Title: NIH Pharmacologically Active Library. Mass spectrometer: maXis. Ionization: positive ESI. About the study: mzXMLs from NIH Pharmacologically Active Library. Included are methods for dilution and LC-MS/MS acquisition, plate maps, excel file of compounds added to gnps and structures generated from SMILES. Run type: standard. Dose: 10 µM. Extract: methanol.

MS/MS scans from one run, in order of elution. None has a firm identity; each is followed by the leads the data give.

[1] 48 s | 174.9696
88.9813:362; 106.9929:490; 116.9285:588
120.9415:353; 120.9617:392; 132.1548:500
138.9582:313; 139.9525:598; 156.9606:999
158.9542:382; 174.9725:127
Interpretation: Reads as inorganic or metal-containing ion. This scan alone may not settle the call. (p = 0.78)

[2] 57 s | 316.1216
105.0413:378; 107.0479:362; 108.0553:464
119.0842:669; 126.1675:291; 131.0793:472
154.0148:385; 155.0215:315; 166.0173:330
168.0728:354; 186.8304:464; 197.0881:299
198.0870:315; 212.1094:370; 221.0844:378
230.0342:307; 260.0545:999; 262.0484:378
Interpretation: Best ion formula, uncertain: C17H19ClN3O+. Much of the strong signal is not assigned to this ion.

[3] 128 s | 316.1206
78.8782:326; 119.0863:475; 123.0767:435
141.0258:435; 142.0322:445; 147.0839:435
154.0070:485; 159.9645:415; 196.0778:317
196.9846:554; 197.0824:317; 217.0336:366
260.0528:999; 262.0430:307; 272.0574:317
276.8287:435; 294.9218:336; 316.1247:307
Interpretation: Best ion formula, uncertain: C17H19ClN3O+. Much of the strong signal is not assigned to this ion.

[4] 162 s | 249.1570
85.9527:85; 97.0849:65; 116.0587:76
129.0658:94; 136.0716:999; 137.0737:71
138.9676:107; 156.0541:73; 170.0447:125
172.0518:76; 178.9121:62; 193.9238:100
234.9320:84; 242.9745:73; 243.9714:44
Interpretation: Ion formula C12H22N2NaO2+; adduct and structure open. This scan alone may not settle the call. (p = 0.94).
Fragment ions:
  m/z 136.0716 C6H11NNaO+

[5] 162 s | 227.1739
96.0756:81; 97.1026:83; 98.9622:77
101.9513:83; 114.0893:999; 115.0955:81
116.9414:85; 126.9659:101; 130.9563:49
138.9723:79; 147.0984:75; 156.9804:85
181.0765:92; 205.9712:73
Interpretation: Best ion formula, uncertain: C12H23N2O2+. This scan alone may not settle the call. (p = 0.82).
Fragment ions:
  m/z 114.0893 C6H12NO+
  m/z 97.1026 C7H13+

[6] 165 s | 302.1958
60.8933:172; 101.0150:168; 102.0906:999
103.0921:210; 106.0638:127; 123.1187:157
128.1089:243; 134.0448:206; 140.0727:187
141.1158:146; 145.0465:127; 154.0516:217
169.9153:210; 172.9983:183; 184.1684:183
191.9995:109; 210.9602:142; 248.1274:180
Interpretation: Ion formula C15H28NO5+; adduct and structure open. This scan alone may not settle the call. Much of the strong signal is not assigned to this ion.

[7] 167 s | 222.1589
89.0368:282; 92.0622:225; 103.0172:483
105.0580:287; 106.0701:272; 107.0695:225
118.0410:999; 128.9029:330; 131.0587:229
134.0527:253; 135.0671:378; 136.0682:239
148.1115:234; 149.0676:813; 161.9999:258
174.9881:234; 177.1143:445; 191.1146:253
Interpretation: Best structure, with high confidence: Procarbazine, CNNCc1ccc(C(=O)NC(C)C)cc1 (C12H19N3O, [M+H]+). Much of the strong signal is not assigned to this ion.

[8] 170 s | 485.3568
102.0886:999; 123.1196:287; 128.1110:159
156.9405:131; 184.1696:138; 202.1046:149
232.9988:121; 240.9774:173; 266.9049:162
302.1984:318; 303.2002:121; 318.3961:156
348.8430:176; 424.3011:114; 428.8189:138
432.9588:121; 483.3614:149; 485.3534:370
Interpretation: Ion formula C26H49N2O6+; adduct and structure open. This scan alone may not settle the call.

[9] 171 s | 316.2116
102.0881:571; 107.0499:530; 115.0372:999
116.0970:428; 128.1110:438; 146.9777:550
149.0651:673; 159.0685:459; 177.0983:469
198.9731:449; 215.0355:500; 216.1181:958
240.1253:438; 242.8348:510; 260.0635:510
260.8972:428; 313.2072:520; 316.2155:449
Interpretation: Best ion formula, uncertain: C16H30NO5+. This scan alone may not settle the call. Much of the strong signal is not assigned to this ion.

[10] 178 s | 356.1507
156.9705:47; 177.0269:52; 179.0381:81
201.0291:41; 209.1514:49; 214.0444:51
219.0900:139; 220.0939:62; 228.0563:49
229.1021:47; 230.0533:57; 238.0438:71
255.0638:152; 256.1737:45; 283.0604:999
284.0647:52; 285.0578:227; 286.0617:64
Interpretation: Tentatively amodiaquine, CCN(CC)Cc1cc(Nc2ccnc3cc(Cl)ccc23)ccc1O (C20H22ClN3O, [M+H]+). Likely class: Quinolines and derivatives. (p = 0.61).
Fragment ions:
  m/z 283.0604 C16H12ClN2O+ loss of C4H11N
  m/z 238.0438 C15H9ClN+
  m/z 229.1021 C18H13+
  m/z 228.0563 C14H11ClN+
  m/z 219.0900 C15H11N2+
  m/z 179.0381 C9H8ClN2+
Structure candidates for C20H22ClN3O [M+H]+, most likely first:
  amodiaquine, CCN(CC)Cc1cc(Nc2ccnc3cc(Cl)ccc23)ccc1O 0.61
  Isoquine, CCN(CC)Cc1ccc(Nc2ccnc3cc(Cl)ccc23)cc1O 0.05
  none of these 0.34

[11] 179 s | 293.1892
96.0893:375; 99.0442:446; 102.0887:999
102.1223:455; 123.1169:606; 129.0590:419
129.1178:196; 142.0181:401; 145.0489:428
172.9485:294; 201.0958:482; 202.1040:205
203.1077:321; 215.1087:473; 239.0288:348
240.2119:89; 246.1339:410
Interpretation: Best ion formula, uncertain: C16H25N2O3+. This scan alone may not settle the call. Much of the strong signal is not assigned to this ion.

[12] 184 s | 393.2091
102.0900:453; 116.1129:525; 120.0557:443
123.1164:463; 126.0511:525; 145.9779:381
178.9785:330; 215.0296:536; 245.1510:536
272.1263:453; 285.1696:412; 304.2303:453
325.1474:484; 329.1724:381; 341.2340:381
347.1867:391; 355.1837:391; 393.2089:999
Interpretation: Best ion formula, uncertain: C23H26FN4O+. This ion alone may not settle the call.

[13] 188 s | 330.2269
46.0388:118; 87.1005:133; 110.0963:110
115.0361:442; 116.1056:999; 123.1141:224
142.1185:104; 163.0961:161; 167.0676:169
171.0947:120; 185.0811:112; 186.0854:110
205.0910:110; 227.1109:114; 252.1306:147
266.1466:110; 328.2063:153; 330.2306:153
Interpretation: Ion formula C17H32NO5+; adduct and structure open. This scan alone may not settle the call. Much of the strong signal is not assigned to this ion.

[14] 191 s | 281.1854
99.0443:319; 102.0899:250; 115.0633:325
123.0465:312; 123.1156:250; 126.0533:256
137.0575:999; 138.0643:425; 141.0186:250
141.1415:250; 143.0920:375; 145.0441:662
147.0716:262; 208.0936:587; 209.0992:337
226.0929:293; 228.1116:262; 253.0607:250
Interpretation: Tentatively Mefexamide, CCN(CC)CCNC(=O)COc1ccc(OC)cc1 (C15H24N2O3, [M+H]+). Much of the strong signal is not assigned to this ion.

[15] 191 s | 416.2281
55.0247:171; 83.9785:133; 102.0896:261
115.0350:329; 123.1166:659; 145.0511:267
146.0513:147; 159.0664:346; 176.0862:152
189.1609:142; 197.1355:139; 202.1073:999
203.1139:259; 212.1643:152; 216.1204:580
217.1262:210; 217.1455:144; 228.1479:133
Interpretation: Ion C20H34NO8+, likely [M+H]+ of C20H33NO8; structure open. This scan alone may not settle the call. (p = 0.89).
Fragment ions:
  m/z 216.1204 C10H18NO4+
  m/z 212.1643 C12H22NO2+
  m/z 202.1073 C9H16NO4+
  m/z 159.0664 C7H11O4+
  m/z 123.1166 C9H15+
  m/z 102.0896 C5H12NO+
Structure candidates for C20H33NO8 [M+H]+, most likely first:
  COC(=O)CCC(=O)OCCN1C(C)(C)CC(OC(=O)CCC(=O)O)CC1(C)C (in silico) 0.14
  none of these 0.86

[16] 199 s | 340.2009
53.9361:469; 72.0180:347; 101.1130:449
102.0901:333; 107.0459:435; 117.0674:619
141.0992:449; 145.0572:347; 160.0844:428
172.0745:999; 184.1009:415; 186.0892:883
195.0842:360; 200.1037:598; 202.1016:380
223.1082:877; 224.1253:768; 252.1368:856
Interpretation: [M+H]+ of C20H25N3O2; a weak lead is Methylergonovine, CCC(CO)NC(=O)C1C=C2c3cccc4[nH]cc(c34)CC2N(C)C1 or something close to it. This scan alone may not settle the call. (p = 0.57).
Fragment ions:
  m/z 252.1368 C17H18NO+ loss of C3H8N2O
  m/z 186.0892 C12H12NO+
  m/z 172.0745 C11H10NO+
  m/z 117.0674 C4H9N2O2+
  m/z 102.0901 C5H12NO+
Structure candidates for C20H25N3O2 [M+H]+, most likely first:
  Methylergonovine, CCC(CO)NC(=O)C1C=C2c3cccc4[nH]cc(c34)CC2N(C)C1 0.31
  Propisergide, CC(CO)NC(=O)C1C=C2c3cccc4c3c(cn4C)CC2N(C)C1 0.03
  none of these 0.66

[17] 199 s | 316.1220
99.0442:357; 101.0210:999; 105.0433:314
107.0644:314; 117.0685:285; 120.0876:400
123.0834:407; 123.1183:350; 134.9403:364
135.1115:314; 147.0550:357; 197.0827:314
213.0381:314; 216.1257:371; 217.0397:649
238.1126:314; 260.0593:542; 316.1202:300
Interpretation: Best ion formula, uncertain: C17H19ClN3O+. This scan alone may not settle the call.

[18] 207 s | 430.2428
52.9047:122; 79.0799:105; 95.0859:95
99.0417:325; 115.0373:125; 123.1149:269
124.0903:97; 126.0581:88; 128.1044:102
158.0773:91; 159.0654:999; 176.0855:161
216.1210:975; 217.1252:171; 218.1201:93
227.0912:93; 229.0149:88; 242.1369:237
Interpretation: Likely COC(=O)CCC(=O)OCCN1C(C)(C)CC(OC(=O)CCC(=O)OC)CC1(C)C (C21H35NO8, [M+H]+). This scan alone may not settle the call. (p = 0.73).
Fragment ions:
  m/z 242.1369 C12H20NO4+
  m/z 227.0912 C11H15O5+
  m/z 216.1210 C10H18NO4+
  m/z 159.0654 C7H11O4+ (*CCOC(=O)CCC(=O)OC)
  m/z 123.1149 C9H15+
  m/z 115.0373 C5H7O3+ (*C(=O)CCC(=O)OC)
  m/z 95.0859 C7H11+
Structure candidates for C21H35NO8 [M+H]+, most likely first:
  COC(=O)CCC(=O)OCCN1C(C)(C)CC(OC(=O)CCC(=O)OC)CC1(C)C 0.73
  none of these 0.27

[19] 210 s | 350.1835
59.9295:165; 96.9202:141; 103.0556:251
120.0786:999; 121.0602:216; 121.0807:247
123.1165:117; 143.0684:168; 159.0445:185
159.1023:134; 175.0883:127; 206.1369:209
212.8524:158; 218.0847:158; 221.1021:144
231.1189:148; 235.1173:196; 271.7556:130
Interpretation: Likely Nc1ccc(CCN2CCN(c3cccc(C(F)(F)F)c3)CC2)cc1 (C19H22F3N3, [M+H]+).

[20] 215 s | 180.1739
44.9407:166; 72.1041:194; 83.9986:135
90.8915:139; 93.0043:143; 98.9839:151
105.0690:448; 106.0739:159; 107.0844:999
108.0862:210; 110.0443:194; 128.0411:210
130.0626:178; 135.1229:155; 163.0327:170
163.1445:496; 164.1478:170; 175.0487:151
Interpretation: Ion formula C12H22N+; adduct and structure open. Much of the strong signal is not assigned to this ion.

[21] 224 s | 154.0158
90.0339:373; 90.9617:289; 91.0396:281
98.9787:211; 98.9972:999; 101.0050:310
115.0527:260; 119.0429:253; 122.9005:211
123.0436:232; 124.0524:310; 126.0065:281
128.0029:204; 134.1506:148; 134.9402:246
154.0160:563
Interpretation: Ion C6H5ClN3+, likely [M+H]+ of C6H4ClN3; structure open. Much of the strong signal is not assigned to this ion.

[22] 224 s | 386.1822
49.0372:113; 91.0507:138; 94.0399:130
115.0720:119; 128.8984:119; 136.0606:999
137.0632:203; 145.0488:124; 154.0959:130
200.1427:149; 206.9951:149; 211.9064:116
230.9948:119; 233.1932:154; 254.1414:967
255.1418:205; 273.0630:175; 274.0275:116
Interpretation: Tentatively R-PIA, CC(Cc1ccccc1)Nc1ncnc2c1ncn2C1OC(CO)C(O)C1O (C19H23N5O4, [M+H]+). (p = 0.57).
Fragment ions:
  m/z 273.0630 C12H9N4O4+
  m/z 254.1414 C14H16N5+
  m/z 200.1427 C14H18N+
  m/z 154.0959 C7H12N3O+
  m/z 94.0399 C4H4N3+
  m/z 91.0507 C2H7N2O2+
Structure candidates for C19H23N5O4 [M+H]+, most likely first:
  R-PIA, CC(Cc1ccccc1)Nc1ncnc2c1ncn2C1OC(CO)C(O)C1O 0.57
  CC(Cc1ccccc1)Nc1ncnc2c1ncn2C1OCC(O)(CO)C1O 0.07
  CC(Cc1ccccc1)Nc1nncc2c1ncn2C1OC(CO)C(O)C1O 0.04
  CC(Cc1ccccc1)Nc1ncnc2c1ncn2C1OCC(O)C(O)C1O 0.04
  CCC(Nc1ncnc2c1ncn2C1OC(CO)C(O)C1O)c1ccccc1 0.03
  none of these 0.25

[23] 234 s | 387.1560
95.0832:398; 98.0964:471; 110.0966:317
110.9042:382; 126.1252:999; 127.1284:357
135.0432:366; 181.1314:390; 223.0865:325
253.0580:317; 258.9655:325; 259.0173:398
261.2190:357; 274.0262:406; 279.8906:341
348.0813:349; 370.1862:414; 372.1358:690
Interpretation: Best ion formula, uncertain: C21H27N2OS2+. Much of the strong signal is not assigned to this ion.

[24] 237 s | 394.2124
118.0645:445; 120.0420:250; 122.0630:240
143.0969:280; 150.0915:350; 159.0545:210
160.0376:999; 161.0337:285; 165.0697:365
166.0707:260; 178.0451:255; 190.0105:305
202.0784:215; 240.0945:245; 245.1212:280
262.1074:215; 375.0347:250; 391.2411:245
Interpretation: Best structure, with high confidence: COc1ccccc1N1CCN(CCCCN2C(=O)c3ccccc3C2=O)CC1 (C23H27N3O3, [M+H]+).

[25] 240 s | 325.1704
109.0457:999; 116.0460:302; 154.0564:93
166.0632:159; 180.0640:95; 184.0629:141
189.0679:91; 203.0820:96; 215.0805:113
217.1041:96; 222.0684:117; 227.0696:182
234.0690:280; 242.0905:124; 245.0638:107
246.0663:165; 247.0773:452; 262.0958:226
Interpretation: Tentatively Citalopram, CN(C)CCCC1(c2ccc(F)cc2)OCc2cc(C#N)ccc21 (C20H21FN2O, [M+H]+). (p = 0.61).
Fragment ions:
  m/z 222.0684 C15H9FN+
  m/z 217.1041 C14H14FO+
  m/z 189.0679 C15H9+
  m/z 166.0632 C12H8N+
  m/z 109.0457 C7H6F+
Structure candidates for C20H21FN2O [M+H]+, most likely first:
  Citalopram, CN(C)CCCC1(c2ccc(F)cc2)OCc2cc(C#N)ccc21 0.61
  none of these 0.39
